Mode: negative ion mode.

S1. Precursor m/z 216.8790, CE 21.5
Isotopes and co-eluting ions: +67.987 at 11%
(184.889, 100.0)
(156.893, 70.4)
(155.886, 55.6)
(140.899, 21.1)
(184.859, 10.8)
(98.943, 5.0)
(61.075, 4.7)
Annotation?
Likely inorganic or metal-containing ion. Confidence 0.80. Retention time: 24.1 min.

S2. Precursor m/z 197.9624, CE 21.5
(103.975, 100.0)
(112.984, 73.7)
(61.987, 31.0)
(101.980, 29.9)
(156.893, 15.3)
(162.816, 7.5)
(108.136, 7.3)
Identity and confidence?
Likely inorganic or metal-containing ion. Confidence 0.80. Retention time: 24.2 min.

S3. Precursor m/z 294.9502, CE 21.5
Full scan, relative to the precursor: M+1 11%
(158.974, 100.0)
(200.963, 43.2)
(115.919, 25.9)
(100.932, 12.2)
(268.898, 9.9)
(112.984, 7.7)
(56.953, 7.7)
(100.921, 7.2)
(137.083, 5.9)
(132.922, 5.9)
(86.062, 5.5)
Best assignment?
Likely inorganic or metal-containing ion. Confidence 0.80. Retention time: 24.2 min.

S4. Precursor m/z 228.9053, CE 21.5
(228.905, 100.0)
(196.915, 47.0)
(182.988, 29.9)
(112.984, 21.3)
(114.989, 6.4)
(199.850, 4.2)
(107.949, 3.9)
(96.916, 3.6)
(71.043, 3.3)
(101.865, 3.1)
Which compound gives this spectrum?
Likely inorganic or metal-containing ion. Confidence 0.80. Retention time: 24.2 min.

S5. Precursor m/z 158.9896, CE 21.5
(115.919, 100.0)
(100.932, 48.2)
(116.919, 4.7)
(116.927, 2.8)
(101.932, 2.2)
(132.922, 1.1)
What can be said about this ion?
Likely inorganic or metal-containing ion. Confidence 0.80. The spectrum may be mixed. Retention time: 24.2 min.

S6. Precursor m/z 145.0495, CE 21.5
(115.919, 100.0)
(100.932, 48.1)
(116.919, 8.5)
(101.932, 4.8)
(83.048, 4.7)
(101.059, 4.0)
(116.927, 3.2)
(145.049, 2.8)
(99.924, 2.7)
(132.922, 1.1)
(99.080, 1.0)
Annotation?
Likely inorganic or metal-containing ion. Confidence 0.80. The spectrum may be mixed. Retention time: 24.2 min.

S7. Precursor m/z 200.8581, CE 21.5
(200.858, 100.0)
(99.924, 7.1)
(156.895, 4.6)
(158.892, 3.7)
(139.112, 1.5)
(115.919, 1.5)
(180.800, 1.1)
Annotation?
Likely inorganic or metal-containing ion. Confidence 0.80. Retention time: 24.2 min.

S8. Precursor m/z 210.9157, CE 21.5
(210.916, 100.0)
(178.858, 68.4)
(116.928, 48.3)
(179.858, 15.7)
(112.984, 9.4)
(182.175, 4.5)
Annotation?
Likely inorganic or metal-containing ion. Confidence 0.80. Retention time: 24.2 min.

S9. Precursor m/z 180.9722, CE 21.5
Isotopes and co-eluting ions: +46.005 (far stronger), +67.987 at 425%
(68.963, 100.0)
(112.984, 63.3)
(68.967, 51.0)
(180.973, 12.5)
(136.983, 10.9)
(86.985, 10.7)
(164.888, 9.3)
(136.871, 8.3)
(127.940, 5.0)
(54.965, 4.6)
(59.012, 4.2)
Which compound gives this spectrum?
Likely inorganic or metal-containing ion. A better scan would help confirm this. Confidence 0.78. Retention time: 24.2 min.

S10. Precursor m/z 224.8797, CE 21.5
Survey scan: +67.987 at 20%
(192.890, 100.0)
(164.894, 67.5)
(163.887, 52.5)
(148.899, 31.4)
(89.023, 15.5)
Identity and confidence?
Likely inorganic or metal-containing ion. Confidence 0.80. Retention time: 24.2 min.

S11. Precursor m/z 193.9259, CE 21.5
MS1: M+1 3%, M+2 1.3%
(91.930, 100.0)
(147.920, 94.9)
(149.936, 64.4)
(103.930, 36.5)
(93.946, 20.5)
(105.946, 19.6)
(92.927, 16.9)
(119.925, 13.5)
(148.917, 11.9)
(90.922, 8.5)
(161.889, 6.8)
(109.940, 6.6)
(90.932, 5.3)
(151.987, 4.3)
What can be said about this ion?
Likely inorganic or metal-containing ion. Confidence 0.80. Retention time: 24.2 min.

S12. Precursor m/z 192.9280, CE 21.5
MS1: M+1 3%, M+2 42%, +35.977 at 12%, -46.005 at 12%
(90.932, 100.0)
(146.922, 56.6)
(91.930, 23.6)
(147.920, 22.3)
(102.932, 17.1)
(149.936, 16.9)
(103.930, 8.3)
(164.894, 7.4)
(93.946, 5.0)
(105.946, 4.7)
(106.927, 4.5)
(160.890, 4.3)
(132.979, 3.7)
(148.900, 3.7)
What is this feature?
Likely inorganic or metal-containing ion. Confidence 0.80. Retention time: 24.2 min.

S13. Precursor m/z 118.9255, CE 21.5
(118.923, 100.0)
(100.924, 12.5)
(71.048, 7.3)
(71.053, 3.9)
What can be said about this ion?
Likely inorganic or metal-containing ion. A better scan would help confirm this. Confidence 0.78. The spectrum may be mixed. Retention time: 24.2 min.

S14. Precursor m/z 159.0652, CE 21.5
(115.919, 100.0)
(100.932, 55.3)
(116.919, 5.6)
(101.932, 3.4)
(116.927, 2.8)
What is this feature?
Likely inorganic or metal-containing ion. Confidence 0.80. The spectrum may be mixed. Retention time: 24.2 min.

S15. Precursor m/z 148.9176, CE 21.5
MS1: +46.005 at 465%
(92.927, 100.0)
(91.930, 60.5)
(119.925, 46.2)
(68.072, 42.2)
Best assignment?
Likely inorganic or metal-containing ion. Confidence 0.65. Retention time: 24.2 min.

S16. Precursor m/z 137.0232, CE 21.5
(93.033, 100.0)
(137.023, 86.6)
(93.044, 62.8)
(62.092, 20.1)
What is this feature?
Likely inorganic or metal-containing ion. A better scan would help confirm this. Confidence 0.78. The spectrum may be mixed. Retention time: 24.2 min.

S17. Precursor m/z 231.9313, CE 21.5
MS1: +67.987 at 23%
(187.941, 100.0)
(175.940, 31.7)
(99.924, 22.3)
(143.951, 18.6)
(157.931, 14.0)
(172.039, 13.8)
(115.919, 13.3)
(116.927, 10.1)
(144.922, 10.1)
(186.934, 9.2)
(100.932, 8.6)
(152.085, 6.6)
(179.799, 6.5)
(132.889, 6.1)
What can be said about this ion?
Likely inorganic or metal-containing ion. Confidence 0.80. Retention time: 24.2 min.

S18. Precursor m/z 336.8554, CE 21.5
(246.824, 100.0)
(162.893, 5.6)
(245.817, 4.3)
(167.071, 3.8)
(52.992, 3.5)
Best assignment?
Likely inorganic or metal-containing ion. Confidence 0.80. Retention time: 24.2 min.

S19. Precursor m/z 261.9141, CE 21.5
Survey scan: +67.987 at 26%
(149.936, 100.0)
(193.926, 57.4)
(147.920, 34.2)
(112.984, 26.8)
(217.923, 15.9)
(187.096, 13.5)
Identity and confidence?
Likely inorganic or metal-containing ion. Confidence 0.80. Retention time: 24.2 min.

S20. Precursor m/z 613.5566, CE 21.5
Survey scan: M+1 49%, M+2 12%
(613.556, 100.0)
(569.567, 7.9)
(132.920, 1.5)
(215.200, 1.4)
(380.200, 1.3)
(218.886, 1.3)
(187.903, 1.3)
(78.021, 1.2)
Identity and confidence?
Likely inorganic or metal-containing ion. Confidence 0.65. Retention time: 24.2 min.

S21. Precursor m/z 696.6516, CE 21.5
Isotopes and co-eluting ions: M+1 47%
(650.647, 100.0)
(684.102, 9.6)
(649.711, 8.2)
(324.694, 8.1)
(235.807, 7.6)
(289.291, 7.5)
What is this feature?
Ion formula C43H86NO5-; adduct and structure open. Retention time: 24.3 min.

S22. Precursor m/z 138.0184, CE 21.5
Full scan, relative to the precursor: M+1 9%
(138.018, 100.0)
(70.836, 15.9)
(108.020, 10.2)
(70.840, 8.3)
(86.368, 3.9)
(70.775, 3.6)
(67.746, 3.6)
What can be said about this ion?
Likely inorganic or metal-containing ion. A better scan would help confirm this. Confidence 0.78. Retention time: 24.3 min.

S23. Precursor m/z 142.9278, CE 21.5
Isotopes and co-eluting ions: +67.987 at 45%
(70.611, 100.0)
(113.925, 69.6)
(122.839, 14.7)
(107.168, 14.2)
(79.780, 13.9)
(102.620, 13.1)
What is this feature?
Likely inorganic or metal-containing ion. A better scan would help confirm this. Confidence 0.78. Retention time: 24.3 min.

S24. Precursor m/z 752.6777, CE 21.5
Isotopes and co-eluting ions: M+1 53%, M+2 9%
(706.671, 100.0) = C45H88NO4-
(71.019, 16.4)
(450.429, 7.2)
(71.016, 3.8)
(239.234, 3.6)
(395.390, 3.5)
(478.774, 3.5)
(679.698, 3.4)
(207.829, 3.4)
(633.795, 3.4)
(411.886, 3.2)
(147.916, 2.9)
What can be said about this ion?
Tentative composition C46H90NO6-. A better scan would help confirm this. Confidence 0.83. Retention time: 24.3 min.

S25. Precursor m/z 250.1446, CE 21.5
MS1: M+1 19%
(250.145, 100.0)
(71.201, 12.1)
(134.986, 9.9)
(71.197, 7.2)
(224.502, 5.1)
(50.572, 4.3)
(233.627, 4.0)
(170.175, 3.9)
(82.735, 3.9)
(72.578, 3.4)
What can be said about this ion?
Likely inorganic or metal-containing ion. A better scan would help confirm this. Confidence 0.78. Retention time: 24.3 min.

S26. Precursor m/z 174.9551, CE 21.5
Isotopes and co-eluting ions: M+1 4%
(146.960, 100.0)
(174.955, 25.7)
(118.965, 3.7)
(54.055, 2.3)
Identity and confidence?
Likely inorganic or metal-containing ion. A better scan would help confirm this. Confidence 0.78. Retention time: 24.3 min.

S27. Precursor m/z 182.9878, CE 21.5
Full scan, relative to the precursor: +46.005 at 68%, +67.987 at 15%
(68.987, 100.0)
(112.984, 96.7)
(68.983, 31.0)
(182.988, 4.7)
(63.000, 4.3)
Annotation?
Likely inorganic or metal-containing ion. Confidence 0.65. Retention time: 24.4 min.

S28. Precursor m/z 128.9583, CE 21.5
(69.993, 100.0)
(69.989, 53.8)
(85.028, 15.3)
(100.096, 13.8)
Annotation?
Likely inorganic or metal-containing ion. A better scan would help confirm this. Confidence 0.78. The spectrum may be mixed. Retention time: 24.5 min.

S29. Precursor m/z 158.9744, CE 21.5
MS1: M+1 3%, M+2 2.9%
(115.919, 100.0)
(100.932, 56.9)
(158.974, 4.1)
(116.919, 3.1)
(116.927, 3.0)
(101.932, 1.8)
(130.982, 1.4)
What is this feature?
Likely inorganic or metal-containing ion. Confidence 0.80. Retention time: 24.5 min.

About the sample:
Organism or sample type: Solanum lycopersicum
Instrument: Thermo Q Exactive Plus Orbitrap
Extract: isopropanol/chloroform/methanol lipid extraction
Method: C30 reversed phase, negative mode
Strain: Moneymaker
Material: roots
Treatment: hypoxia (48 h waterlogging)
Study: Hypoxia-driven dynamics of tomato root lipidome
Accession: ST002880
